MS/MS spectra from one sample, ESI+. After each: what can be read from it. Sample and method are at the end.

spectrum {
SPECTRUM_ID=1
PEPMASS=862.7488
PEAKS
545.4556 <6> <C35H61O4+>
547.4682 <5>
549.4742 <5> <C31H65O7+>
549.4949 <11>
551.4984 <6>
563.4636 <7> <C35H63O5+>
565.4669 <4>
571.4717 <14>
573.4821 <6>
573.5056 <4> <C34H69O6+>
574.4954 <4>
575.5106 <9>
577.4987 <2>
597.4847 <3>
599.4995 <7>
601.5394 <3>
617.5157 <6> <C39H69O5+>
780.5594 <4>
781.6577 <3>
804.5610 <5>
809.7067 <11> <C53H93O5+ (2 H2O + NH3 lost)>
827.7113 <100> <C53H95O6+ (H2O + NH3 lost)>
844.7392 <3>
845.5775 <3>
845.6157 <3>
845.6853 <8>
845.7354 <6>
862.7515 <69> <precursor>
}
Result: C53H100NO7+; most likely C53H96O7 as [M+NH4]+. No structure assigned. Retention 9.0 min.

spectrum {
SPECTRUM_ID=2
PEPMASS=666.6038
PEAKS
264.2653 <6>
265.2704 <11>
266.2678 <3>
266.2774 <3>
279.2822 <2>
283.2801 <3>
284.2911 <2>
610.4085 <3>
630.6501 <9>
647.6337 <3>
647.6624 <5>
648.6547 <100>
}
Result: The ion is C41H80NO5+. Another ion of the same compound would help confirm this. Much of the strong signal is not assigned to this ion. Retention 9.1 min.

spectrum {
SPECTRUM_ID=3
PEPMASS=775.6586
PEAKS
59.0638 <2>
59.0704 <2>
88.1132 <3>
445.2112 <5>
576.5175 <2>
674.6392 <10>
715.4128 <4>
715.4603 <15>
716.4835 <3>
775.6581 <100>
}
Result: Tentative composition C47H87N2O6+. Another ion of the same compound would help confirm this. Retention 9.0 min.

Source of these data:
Run type: pooled QC
Study: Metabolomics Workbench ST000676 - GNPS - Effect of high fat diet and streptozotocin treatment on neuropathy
